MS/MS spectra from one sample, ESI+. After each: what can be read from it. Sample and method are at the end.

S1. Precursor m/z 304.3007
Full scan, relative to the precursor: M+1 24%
304.3004 100 precursor
182.1180 33
91.0549 27 C7H7+
212.2377 24 C14H30N+
58.0661 7 C3H8N+
96.9627 2
82.0659 2 C5H8N+
81.0706 1 C6H9+
150.0920 1
88.0762 1
Identity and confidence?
Benzododecinium, CCCCCCCCCCCC[N+](C)(C)Cc1ccccc1 or a close isomer (C21H38N, [M]+). Confidence 0.97. tR 1966 s. Energy setting: 27.5.
Possible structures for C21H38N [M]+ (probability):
- Benzododecinium, CCCCCCCCCCCC[N+](C)(C)Cc1ccccc1, p=0.97
- something else, p=0.03

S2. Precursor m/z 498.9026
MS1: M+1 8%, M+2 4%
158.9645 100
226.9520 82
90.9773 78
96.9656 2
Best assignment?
Probably not a sample metabolite as such: salt cluster ion, C7H3O10F6Na6+. Confidence 0.96. tR 1965 s. Energy setting: 27.5.

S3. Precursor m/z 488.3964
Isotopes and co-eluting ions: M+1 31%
327.2535 100 C19H35O4+
127.1121 71 C8H15O+
57.0708 64 C4H9+
352.8455 49
96.9639 36
313.2734 28
95.0861 28 C7H11+
145.1225 26 C8H17O2+
158.9646 20
90.9773 19
Best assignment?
Ion formula probably C27H54NO6+. tR 1969 s. Energy setting: 27.5.

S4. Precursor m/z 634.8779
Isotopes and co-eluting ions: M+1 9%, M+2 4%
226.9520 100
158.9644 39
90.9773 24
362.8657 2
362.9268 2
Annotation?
Likely inorganic or metal-containing ion. Confidence 0.80. tR 1967 s. Energy setting: 27.5.

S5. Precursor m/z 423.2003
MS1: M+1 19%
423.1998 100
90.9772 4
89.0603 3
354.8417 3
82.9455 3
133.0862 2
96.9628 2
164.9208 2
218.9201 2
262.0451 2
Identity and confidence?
Ion formula C20H32NaO8+; adduct and structure open. Another ion of the same compound would help confirm this. tR 1969 s. Energy setting: 27.5.

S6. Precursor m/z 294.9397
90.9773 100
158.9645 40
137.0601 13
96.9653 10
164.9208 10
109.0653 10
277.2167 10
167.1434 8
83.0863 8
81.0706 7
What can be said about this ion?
Likely inorganic or metal-containing ion. A better scan would help confirm this. Confidence 0.78. The spectrum may be mixed. tR 1967 s. Energy setting: 27.5.

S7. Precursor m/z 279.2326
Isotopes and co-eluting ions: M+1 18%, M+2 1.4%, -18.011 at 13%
149.0237 100
164.9209 78
81.0706 64 C6H9+
95.0862 52 C7H11+
121.1016 36
67.0551 35 C5H7+
279.2324 35 precursor
57.0708 34 C4H9+
93.0705 31 C7H9+
109.1017 28 C8H13+
Identity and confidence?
Ion formula C18H31O2+; adduct and structure open. Confidence 0.98. tR 1966 s. Energy setting: 27.5.

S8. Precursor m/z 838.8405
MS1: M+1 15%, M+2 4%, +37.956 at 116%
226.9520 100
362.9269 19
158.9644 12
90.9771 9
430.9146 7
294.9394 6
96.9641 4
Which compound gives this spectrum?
Probably not a sample metabolite as such: salt cluster ion, C12O12F18Na7+. Confidence 0.82. tR 1965 s. Energy setting: 27.5.

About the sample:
Source: Homo sapiens
MS platform: Thermo Q Exactive Orbitrap
Sample metadata: clinical group: healthy; extract: hexane phase (neutral lipids); material: adipose tissue; sample source: Abdominal WAT; extraction phase: HEX; chromatography: Reversed phase; Thermo Accucore C18 (150 x 2.1mm,2.6um)
Dataset: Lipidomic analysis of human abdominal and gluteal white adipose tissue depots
